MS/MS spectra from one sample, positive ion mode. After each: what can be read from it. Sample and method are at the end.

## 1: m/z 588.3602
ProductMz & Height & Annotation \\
69.0342 & 6 & C4H5O+ \\
87.0446 & 4 & C4H7O2+ \\
89.0603 & 30 & C4H9O2+ \\
113.0600 & 100 & C6H9O2+ \\
114.0633 & 6 &  \\
133.0860 & 10 &  \\
Call: Ion C26H54NO13+, likely [M+NH4]+ of C26H50O13; structure open. Estimated probability 0.81. Retention time: 378 s.
Ranked candidates for C26H50O13 [M+NH4]+: C=C(C)C(=O)OCCOCCOCCOCCOCCOCCOCCOCCOCCOCCOCCO 60%; none of these 40%

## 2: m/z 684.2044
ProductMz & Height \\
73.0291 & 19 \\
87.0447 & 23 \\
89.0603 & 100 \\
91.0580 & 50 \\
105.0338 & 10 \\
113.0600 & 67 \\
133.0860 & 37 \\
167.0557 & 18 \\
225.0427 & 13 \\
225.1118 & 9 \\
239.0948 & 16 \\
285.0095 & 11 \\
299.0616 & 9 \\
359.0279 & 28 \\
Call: Low-mass fragments fit 89.0603 C4H9O2+, 87.0447 C4H7O2+, 73.0291 C3H5O2+. Commonly read as 89.0603 (polyethylene glycol unit), though other structures fit. Retention time: 369 s.

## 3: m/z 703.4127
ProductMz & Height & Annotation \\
69.0342 & 8 & C4H5O+ \\
73.0291 & 11 & C3H5O2+ \\
87.0446 & 14 & C4H7O2+ \\
89.0603 & 68 & C4H9O2+ \\
105.0339 & 6 & C7H5O+ \\
113.0600 & 100 & C6H9O2+ \\
114.0634 & 7 &  \\
133.0861 & 25 &  \\
167.0703 & 12 & C9H11O3+ \\
Call: Tentative composition C32H63O16+. Estimated probability 0.61. Retention time: 389 s.
Ranked candidates for C32H62O16 [M+H]+: C=C(C)C(=O)OCCOCCOCCOCCOCCOCCOCCOCCOCCOCCOCCOCCOCCOCCO 32%; none of these 68%

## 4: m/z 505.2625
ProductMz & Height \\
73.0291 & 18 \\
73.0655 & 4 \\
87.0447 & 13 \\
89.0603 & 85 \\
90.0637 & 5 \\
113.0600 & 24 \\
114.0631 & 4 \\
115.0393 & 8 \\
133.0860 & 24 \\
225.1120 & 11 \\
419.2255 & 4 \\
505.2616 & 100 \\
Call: Formula candidates: C24H41O11+, score 0.29; C22H42NaO11+, score 0.09. Low-mass fragments fit 89.0603 C4H9O2+, 87.0447 C4H7O2+, 73.0291 C3H5O2+. Commonly read as 89.0603 (polyethylene glycol unit), though other structures fit. Retention time: 383 s.

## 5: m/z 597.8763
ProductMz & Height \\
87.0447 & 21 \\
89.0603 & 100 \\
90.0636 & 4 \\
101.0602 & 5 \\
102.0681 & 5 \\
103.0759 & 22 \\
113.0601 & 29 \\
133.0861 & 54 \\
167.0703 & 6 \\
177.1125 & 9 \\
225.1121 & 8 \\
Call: Low-mass fragments fit 89.0603 C4H9O2+, 87.0447 C4H7O2+. Commonly read as 89.0603 (polyethylene glycol unit), though other structures fit. Retention time: 376 s.

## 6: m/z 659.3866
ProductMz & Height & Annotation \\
69.0342 & 7 & C4H5O+ \\
73.0291 & 7 & C3H5O2+ \\
87.0446 & 8 & C4H7O2+ \\
89.0602 & 46 & C4H9O2+ \\
113.0600 & 100 & C6H9O2+ \\
114.0632 & 7 &  \\
133.0860 & 14 &  \\
139.0753 & 4 & C8H11O2+ \\
Call: Tentative composition C30H59O15+. Another ion of the same compound would help confirm this. Estimated probability 0.70. Retention time: 371 s.

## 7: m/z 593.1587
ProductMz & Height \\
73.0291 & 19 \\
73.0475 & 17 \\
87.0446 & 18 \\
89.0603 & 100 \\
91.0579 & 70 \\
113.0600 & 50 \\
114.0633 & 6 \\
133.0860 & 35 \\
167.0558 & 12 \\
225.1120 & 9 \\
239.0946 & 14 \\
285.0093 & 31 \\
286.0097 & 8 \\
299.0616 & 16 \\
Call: Low-mass fragments fit 89.0603 C4H9O2+, 87.0446 C4H7O2+, 73.0291 C3H5O2+. Commonly read as 89.0603 (polyethylene glycol unit), though other structures fit. Retention time: 381 s.

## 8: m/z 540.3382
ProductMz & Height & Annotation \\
73.0291 & 13 & C3H5O2+ \\
87.0447 & 17 & C4H7O2+ \\
89.0603 & 100 & C4H9O2+ \\
109.0652 & 8 & C7H9O+ \\
113.0601 & 56 & C6H9O2+ \\
133.0861 & 33 &  \\
151.1117 & 12 & C10H15O+ \\
153.0910 & 36 & C9H13O2+ \\
179.1066 & 21 & C11H15O2+ \\
195.1017 & 9 & C11H15O3+ \\
197.1173 & 41 & C11H17O3+ \\
239.1276 & 21 & C13H19O4+ \\
241.1433 & 40 & C13H21O4+ \\
242.1468 & 6 &  \\
Call: Tentative composition C25H50NO11+. Estimated probability 0.65. Retention time: 388 s.

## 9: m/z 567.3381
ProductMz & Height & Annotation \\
59.0500 & 18 & C3H7O+ \\
73.0291 & 20 & C3H5O2+ \\
80.0550 & 8 &  \\
87.0446 & 19 & C4H7O2+ \\
89.0603 & 100 & C4H9O2+ \\
103.0757 & 10 & C5H11O2+ \\
113.0600 & 41 & C6H9O2+ \\
133.0860 & 33 &  \\
151.1117 & 9 & C10H15O+ \\
179.1066 & 15 & C11H15O2+ \\
197.1171 & 13 & C11H17O3+ \\
225.1120 & 17 & C12H17O4+ \\
239.1275 & 9 & C13H19O4+ \\
241.1432 & 19 & C13H21O4+ \\
Call: Tentative composition C27H51O12+. The call may need more than this one scan. Estimated probability 0.52. Retention time: 369 s.

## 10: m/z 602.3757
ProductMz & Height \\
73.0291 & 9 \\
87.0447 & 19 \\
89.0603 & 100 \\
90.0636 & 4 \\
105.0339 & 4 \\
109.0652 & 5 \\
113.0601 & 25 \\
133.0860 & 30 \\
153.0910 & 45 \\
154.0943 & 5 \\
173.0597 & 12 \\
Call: Low-mass fragments fit 89.0603 C4H9O2+, 87.0447 C4H7O2+, 73.0291 C3H5O2+. Commonly read as 89.0603 (polyethylene glycol unit), though other structures fit. Retention time: 374 s.

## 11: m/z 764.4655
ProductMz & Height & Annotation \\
69.0343 & 9 & C4H5O+ \\
73.0291 & 10 & C3H5O2+ \\
87.0447 & 14 & C4H7O2+ \\
89.0603 & 64 & C4H9O2+ \\
105.0340 & 8 & C7H5O+ \\
113.0601 & 100 & C6H9O2+ \\
114.0634 & 7 &  \\
133.0860 & 21 &  \\
139.0755 & 22 & C8H11O2+ \\
Call: [M+NH4]+ of C34H66O17; a weak lead is C=C(C)C(=O)OCCOCCOCCOCCOCCOCCOCCOCCOCCOCCOCCOCCOCCOCCOCCO or something close to it. Estimated probability 0.52. Retention time: 378 s.
Ranked candidates for C34H66O17 [M+NH4]+: C=C(C)C(=O)OCCOCCOCCOCCOCCOCCOCCOCCOCCOCCOCCOCCOCCOCCOCCO 46%; none of these 54%

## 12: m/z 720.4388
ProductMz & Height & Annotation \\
69.0343 & 8 & C4H5O+ \\
73.0291 & 7 & C3H5O2+ \\
87.0447 & 10 & C4H7O2+ \\
89.0603 & 49 & C4H9O2+ \\
105.0339 & 6 & C7H5O+ \\
113.0601 & 100 & C6H9O2+ \\
114.0634 & 7 &  \\
133.0861 & 16 &  \\
173.0598 & 5 &  \\
Call: [M+NH4]+ of C32H62O16; best candidate, uncertain: C=C(C)C(=O)OCCOCCOCCOCCOCCOCCOCCOCCOCCOCCOCCOCCOCCOCCO. Estimated probability 0.51. Retention time: 378 s.
Ranked candidates for C32H62O16 [M+NH4]+: C=C(C)C(=O)OCCOCCOCCOCCOCCOCCOCCOCCOCCOCCOCCOCCOCCOCCO 51%; none of these 49%

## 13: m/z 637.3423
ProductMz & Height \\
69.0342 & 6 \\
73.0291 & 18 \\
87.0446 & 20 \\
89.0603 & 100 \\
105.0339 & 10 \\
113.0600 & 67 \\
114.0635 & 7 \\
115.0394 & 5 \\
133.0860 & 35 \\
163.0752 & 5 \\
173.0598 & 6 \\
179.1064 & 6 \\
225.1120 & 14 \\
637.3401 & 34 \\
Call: Formula candidates: C30H53O14+, score 0.18. Low-mass fragments fit 89.0603 C4H9O2+, 87.0446 C4H7O2+, 73.0291 C3H5O2+. Commonly read as 89.0603 (polyethylene glycol unit), though other structures fit. Retention time: 371 s.

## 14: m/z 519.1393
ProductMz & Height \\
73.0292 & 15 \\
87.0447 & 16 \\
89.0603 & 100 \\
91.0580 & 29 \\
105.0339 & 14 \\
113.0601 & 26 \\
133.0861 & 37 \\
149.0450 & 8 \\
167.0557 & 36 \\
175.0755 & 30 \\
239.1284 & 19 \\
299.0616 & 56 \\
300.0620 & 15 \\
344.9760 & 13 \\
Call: Reads as metal adduct ion. Estimated probability 0.79. Retention time: 383 s.

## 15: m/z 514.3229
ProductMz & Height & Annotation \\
73.0292 & 14 & C3H5O2+ \\
81.0706 & 6 & C6H9+ \\
87.0447 & 17 & C4H7O2+ \\
89.0603 & 100 & C4H9O2+ \\
90.0636 & 5 &  \\
103.0394 & 5 & C4H7O3+ \\
109.0652 & 13 & C7H9O+ \\
113.0601 & 68 & C6H9O2+ \\
122.0815 & 7 &  \\
129.0548 & 9 & C6H9O3+ \\
133.0860 & 35 &  \\
153.0911 & 74 & C9H13O2+ \\
154.0944 & 8 &  \\
173.0598 & 19 &  \\
Call: Tentative composition C23H48NO11+. The call may need more than this one scan. Estimated probability 0.63. Retention time: 383 s.

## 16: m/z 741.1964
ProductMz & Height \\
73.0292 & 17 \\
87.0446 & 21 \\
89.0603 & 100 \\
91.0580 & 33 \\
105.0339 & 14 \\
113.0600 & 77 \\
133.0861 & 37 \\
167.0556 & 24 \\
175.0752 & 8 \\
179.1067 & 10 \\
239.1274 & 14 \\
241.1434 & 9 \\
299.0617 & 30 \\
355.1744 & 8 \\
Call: Low-mass fragments fit 89.0603 C4H9O2+, 87.0446 C4H7O2+, 73.0292 C3H5O2+. Commonly read as 89.0603 (polyethylene glycol unit), though other structures fit. Retention time: 387 s.

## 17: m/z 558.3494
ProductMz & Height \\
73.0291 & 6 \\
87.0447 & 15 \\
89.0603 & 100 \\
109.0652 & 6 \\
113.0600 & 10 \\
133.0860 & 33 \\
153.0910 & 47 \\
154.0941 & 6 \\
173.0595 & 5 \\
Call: Low-mass fragments fit 89.0603 C4H9O2+, 87.0447 C4H7O2+, 73.0291 C3H5O2+. Commonly read as 89.0603 (polyethylene glycol unit), though other structures fit. Retention time: 377 s.

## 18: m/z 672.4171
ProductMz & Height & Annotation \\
73.0291 & 17 & C3H5O2+ \\
87.0446 & 19 & C4H7O2+ \\
89.0603 & 100 & C4H9O2+ \\
105.0339 & 8 & C7H5O+ \\
113.0600 & 67 & C6H9O2+ \\
133.0860 & 35 &  \\
151.1117 & 15 & C10H15O+ \\
153.0909 & 12 & C9H13O2+ \\
179.1067 & 22 & C11H15O2+ \\
197.1172 & 29 & C11H17O3+ \\
199.0963 & 10 & C10H15O4+ \\
239.1275 & 23 & C13H19O4+ \\
241.1073 & 10 & C12H17O5+ \\
241.1432 & 39 & C13H21O4+ \\
Call: Tentative composition C31H62NO14+. Estimated probability 0.61. Retention time: 373 s.

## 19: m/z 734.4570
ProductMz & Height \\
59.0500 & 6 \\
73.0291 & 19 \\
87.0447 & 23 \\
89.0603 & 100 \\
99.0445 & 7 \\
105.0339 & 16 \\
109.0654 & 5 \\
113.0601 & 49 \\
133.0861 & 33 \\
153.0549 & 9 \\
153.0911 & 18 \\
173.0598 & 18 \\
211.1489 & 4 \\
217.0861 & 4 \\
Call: Low-mass fragments fit 89.0603 C4H9O2+, 87.0447 C4H7O2+, 73.0291 C3H5O2+, 59.0500 C3H7O+. Commonly read as 89.0603 (polyethylene glycol unit), though other structures fit. Retention time: 375 s.

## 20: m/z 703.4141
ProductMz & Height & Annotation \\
69.0343 & 9 & C4H5O+ \\
73.0292 & 12 & C3H5O2+ \\
87.0447 & 14 & C4H7O2+ \\
89.0603 & 67 & C4H9O2+ \\
105.0339 & 5 & C7H5O+ \\
113.0601 & 100 & C6H9O2+ \\
114.0633 & 7 &  \\
133.0861 & 24 &  \\
139.0754 & 4 & C8H11O2+ \\
167.0703 & 9 & C9H11O3+ \\
Call: Tentative composition C32H63O16+. Estimated probability 0.61. Retention time: 377 s.
Ranked candidates for C32H62O16 [M+H]+: C=C(C)C(=O)OCCOCCOCCOCCOCCOCCOCCOCCOCCOCCOCCOCCOCCOCCO 32%; none of these 68%

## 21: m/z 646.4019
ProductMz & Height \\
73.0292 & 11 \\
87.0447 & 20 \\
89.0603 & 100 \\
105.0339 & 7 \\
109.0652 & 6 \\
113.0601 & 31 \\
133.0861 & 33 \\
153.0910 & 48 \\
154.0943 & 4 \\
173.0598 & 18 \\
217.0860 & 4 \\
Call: Low-mass fragments fit 89.0603 C4H9O2+, 87.0447 C4H7O2+, 73.0292 C3H5O2+. Commonly read as 89.0603 (polyethylene glycol unit), though other structures fit. Retention time: 374 s.

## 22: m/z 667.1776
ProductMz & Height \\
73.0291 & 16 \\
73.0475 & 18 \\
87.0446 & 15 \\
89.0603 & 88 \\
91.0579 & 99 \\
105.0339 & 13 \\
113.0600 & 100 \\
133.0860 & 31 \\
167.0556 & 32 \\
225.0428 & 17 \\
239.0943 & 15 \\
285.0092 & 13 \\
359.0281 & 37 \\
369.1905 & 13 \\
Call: Low-mass fragments fit 89.0603 C4H9O2+, 87.0446 C4H7O2+, 73.0291 C3H5O2+. Commonly read as 89.0603 (polyethylene glycol unit), though other structures fit. Retention time: 372 s.

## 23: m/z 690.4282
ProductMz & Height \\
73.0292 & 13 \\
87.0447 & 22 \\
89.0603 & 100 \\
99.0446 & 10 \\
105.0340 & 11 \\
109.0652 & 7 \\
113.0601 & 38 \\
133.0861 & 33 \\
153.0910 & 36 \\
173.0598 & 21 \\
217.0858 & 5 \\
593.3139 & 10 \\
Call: Low-mass fragments fit 89.0603 C4H9O2+, 87.0447 C4H7O2+, 73.0292 C3H5O2+. Commonly read as 89.0603 (polyethylene glycol unit), though other structures fit. Retention time: 377 s.

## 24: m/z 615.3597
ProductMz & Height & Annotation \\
69.0342 & 7 & C4H5O+ \\
87.0447 & 6 & C4H7O2+ \\
89.0603 & 34 & C4H9O2+ \\
113.0600 & 100 & C6H9O2+ \\
114.0634 & 8 &  \\
133.0861 & 10 &  \\
Call: Tentative composition C28H55O14+. Another ion of the same compound would help confirm this. Estimated probability 0.77. Retention time: 388 s.

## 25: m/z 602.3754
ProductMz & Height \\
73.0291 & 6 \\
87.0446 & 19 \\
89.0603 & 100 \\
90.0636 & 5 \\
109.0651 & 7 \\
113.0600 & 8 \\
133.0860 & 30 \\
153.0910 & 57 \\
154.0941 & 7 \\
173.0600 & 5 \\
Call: Low-mass fragments fit 89.0603 C4H9O2+, 87.0446 C4H7O2+, 73.0291 C3H5O2+. Commonly read as 89.0603 (polyethylene glycol unit), though other structures fit. Retention time: 385 s.

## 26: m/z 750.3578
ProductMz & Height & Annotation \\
69.0343 & 7 & C4H5O+ \\
70.0659 & 17 & C4H8N+ \\
73.0291 & 16 & C3H5O2+ \\
87.0446 & 21 & C4H7O2+ \\
89.0603 & 100 &  \\
105.0339 & 15 & C7H5O+ \\
113.0600 & 71 & C6H9O2+ \\
133.0860 & 33 &  \\
140.0821 & 11 & C6H10N3O+ \\
166.0609 & 14 &  \\
167.0705 & 16 & C9H11O3+ \\
173.0595 & 13 &  \\
267.1238 & 15 &  \\
285.1341 & 6 &  \\
Call: Tentative composition C36H48N9O9+. A better scan would help confirm this. Estimated probability 0.65. Retention time: 389 s.

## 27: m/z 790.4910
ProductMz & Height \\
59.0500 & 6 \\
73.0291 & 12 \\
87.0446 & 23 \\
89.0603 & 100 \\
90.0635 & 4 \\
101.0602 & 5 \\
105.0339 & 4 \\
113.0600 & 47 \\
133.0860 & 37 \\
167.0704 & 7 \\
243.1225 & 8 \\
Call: Low-mass fragments fit 89.0603 C4H9O2+, 87.0446 C4H7O2+, 73.0291 C3H5O2+, 59.0500 C3H7O+. Commonly read as 89.0603 (polyethylene glycol unit), though other structures fit. Retention time: 371 s.

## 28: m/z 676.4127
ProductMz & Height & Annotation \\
69.0342 & 7 & C4H5O+ \\
87.0446 & 6 & C4H7O2+ \\
89.0603 & 41 & C4H9O2+ \\
113.0600 & 100 & C6H9O2+ \\
114.0633 & 7 &  \\
133.0860 & 13 &  \\
139.0754 & 6 & C8H11O2+ \\
Call: Ion C30H62NO15+, likely [M+NH4]+ of C30H58O15; structure open. Estimated probability 0.72. Retention time: 370 s.
Ranked candidates for C30H58O15 [M+NH4]+: C=C(C)C(=O)OCCOCCOCCOCCOCCOCCOCCOCCOCCOCCOCCOCCOCCO 60%; none of these 40%

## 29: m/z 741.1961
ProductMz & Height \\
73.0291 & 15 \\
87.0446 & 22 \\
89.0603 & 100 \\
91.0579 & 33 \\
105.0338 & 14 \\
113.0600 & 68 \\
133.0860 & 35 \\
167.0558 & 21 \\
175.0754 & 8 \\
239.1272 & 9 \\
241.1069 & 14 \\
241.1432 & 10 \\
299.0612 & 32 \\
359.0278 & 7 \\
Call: Low-mass fragments fit 89.0603 C4H9O2+, 87.0446 C4H7O2+, 73.0291 C3H5O2+. Commonly read as 89.0603 (polyethylene glycol unit), though other structures fit. Retention time: 370 s.

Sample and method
Species: Theonella swinhoei
Instrument: Q Exactive
Study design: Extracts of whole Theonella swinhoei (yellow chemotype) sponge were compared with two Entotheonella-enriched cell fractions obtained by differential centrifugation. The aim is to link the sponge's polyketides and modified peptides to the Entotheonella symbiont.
Strain: yellow chemotype
Dataset: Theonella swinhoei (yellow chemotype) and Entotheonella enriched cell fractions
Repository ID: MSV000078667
